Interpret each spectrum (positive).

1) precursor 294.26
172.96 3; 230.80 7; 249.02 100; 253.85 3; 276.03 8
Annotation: Best ion formula, uncertain: C15H36NO4+. The call may need more than this one scan. Elutes at 34.3 min. Collision energy 35.

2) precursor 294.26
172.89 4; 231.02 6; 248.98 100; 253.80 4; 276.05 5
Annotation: Best ion formula, uncertain: C15H36NO4+. The call may need more than this one scan. Elutes at 34.3 min. Collision energy 35.

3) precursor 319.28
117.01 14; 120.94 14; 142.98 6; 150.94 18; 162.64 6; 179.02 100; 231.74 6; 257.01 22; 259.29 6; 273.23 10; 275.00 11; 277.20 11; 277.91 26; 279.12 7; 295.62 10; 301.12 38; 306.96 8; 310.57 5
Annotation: Best ion formula, uncertain: C18H39O4+. The call may need more than this one scan. Elutes at 34.4 min. Collision energy 35.

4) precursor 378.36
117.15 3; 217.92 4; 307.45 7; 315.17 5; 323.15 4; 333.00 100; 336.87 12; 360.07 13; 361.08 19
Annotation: Best ion formula, uncertain: C21H48NO4+. The call may need more than this one scan. Elutes at 34.5 min. Collision energy 35.

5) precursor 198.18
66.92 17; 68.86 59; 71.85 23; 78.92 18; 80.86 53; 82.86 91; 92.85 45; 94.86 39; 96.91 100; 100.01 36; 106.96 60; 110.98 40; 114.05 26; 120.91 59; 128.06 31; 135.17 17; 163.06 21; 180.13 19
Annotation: Best ion formula, uncertain: C12H24NO+. The call may need more than this one scan. Elutes at 34.5 min. Collision energy 35.

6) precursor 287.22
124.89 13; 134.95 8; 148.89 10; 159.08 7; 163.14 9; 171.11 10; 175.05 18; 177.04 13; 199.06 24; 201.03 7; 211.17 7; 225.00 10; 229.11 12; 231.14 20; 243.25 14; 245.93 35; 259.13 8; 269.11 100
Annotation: Best ion formula, uncertain: C16H31O4+. The call may need more than this one scan. Elutes at 34.5 min. Collision energy 35.

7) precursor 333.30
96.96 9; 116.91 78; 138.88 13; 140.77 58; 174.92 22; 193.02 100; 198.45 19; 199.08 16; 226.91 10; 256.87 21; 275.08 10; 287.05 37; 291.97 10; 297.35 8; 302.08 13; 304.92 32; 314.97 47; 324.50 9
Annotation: Best ion formula, uncertain: C19H41O4+. The call may need more than this one scan. Elutes at 34.6 min. Collision energy 35.

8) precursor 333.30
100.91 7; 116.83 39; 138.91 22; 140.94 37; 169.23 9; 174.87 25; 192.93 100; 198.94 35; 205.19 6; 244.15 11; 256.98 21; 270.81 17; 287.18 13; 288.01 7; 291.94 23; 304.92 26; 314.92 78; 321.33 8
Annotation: Best ion formula, uncertain: C19H41O4+. The call may need more than this one scan. Elutes at 34.6 min. Collision energy 35.

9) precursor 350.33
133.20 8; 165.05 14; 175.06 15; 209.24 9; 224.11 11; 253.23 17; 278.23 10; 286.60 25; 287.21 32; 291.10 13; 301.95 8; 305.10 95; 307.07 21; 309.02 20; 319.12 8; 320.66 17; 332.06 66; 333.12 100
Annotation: Best ion formula, uncertain: C19H44NO4+. The call may need more than this one scan. Elutes at 34.7 min. Collision energy 35.

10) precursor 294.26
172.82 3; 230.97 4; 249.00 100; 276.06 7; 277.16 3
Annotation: Best ion formula, uncertain: C15H36NO4+. The call may need more than this one scan. Elutes at 34.7 min. Collision energy 35.

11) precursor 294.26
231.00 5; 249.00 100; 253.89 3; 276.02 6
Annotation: Best ion formula, uncertain: C15H36NO4+. The call may need more than this one scan. The spectrum may be mixed. Elutes at 34.8 min. Collision energy 35.

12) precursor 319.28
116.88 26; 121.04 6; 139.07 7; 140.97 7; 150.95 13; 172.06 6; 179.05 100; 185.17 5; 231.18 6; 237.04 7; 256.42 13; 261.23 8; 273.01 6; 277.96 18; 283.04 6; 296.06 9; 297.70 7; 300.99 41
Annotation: Best ion formula, uncertain: C18H39O4+. The call may need more than this one scan. Elutes at 34.8 min. Collision energy 35.

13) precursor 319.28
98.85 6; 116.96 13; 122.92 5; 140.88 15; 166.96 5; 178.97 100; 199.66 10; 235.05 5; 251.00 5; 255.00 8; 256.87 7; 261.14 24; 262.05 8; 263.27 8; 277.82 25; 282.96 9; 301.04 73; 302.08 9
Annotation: Best ion formula, uncertain: C18H39O4+. The call may need more than this one scan. Elutes at 34.9 min. Collision energy 35.

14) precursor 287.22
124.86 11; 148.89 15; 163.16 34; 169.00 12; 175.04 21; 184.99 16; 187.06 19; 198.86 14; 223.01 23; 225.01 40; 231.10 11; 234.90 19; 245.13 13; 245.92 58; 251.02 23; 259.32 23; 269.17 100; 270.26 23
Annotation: Best ion formula, uncertain: C16H31O4+. The call may need more than this one scan. Elutes at 35.0 min. Collision energy 35.

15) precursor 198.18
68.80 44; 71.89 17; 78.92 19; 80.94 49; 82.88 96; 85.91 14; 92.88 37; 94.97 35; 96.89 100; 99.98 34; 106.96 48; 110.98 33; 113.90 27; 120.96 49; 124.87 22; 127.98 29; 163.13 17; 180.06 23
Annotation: Best ion formula, uncertain: C12H24NO+. The call may need more than this one scan. Elutes at 35.0 min. Collision energy 35.

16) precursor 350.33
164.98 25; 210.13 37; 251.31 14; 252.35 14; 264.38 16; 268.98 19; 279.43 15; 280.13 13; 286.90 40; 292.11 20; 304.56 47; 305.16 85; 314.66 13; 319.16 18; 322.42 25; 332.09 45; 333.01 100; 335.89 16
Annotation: Best ion formula, uncertain: C19H44NO4+. The call may need more than this one scan. Elutes at 35.0 min. Collision energy 35.

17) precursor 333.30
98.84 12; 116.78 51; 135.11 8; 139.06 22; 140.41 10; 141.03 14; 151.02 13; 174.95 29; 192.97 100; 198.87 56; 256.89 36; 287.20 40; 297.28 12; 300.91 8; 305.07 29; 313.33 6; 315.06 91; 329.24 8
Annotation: Best ion formula, uncertain: C19H41O4+. The call may need more than this one scan. Elutes at 35.1 min. Collision energy 35.

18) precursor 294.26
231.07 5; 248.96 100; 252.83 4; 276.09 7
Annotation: Best ion formula, uncertain: C15H36NO4+. The call may need more than this one scan. Elutes at 35.3 min. Collision energy 35.

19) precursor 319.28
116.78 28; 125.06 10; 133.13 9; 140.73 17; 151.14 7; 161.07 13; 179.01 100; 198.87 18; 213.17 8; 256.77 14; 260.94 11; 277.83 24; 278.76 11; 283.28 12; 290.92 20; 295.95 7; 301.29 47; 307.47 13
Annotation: Best ion formula, uncertain: C18H39O4+. The call may need more than this one scan. Elutes at 35.4 min. Collision energy 35.

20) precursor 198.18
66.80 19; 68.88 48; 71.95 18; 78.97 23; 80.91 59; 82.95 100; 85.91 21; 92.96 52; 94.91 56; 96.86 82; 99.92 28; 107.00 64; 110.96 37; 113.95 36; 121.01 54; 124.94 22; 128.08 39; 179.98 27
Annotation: Best ion formula, uncertain: C12H24NO+. The call may need more than this one scan. Elutes at 35.5 min. Collision energy 35.

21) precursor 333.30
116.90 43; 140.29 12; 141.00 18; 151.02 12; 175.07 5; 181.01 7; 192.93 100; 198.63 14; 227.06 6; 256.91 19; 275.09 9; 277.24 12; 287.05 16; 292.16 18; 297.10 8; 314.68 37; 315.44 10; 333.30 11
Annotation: Best ion formula, uncertain: C19H41O4+. The call may need more than this one scan. Elutes at 35.5 min. Collision energy 35.

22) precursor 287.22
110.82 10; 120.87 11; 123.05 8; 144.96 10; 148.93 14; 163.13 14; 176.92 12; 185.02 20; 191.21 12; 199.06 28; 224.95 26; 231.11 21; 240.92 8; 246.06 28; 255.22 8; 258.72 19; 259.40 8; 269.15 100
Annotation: Best ion formula, uncertain: C16H31O4+. The call may need more than this one scan. Elutes at 35.5 min. Collision energy 35.

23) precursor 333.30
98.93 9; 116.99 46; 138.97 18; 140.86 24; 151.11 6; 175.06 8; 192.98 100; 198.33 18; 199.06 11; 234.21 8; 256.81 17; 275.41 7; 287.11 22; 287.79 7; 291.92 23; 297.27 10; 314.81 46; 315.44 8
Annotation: Best ion formula, uncertain: C19H41O4+. The call may need more than this one scan. Elutes at 35.5 min. Collision energy 35.

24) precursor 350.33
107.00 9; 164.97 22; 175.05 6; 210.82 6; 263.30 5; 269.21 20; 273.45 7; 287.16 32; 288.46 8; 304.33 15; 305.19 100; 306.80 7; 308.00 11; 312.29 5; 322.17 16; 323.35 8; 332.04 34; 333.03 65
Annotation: Best ion formula, uncertain: C19H44NO4+. The call may need more than this one scan. Elutes at 35.6 min. Collision energy 35.

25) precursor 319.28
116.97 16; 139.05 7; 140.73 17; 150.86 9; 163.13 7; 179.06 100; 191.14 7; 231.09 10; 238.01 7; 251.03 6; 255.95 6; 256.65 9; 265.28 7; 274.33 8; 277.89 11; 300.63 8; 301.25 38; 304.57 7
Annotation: Best ion formula, uncertain: C18H39O4+. The call may need more than this one scan. Elutes at 35.6 min. Collision energy 35.

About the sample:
MS platform: LTQ-FT (Thermo Fisher Scientific)
Sample metadata: blank injection
Project: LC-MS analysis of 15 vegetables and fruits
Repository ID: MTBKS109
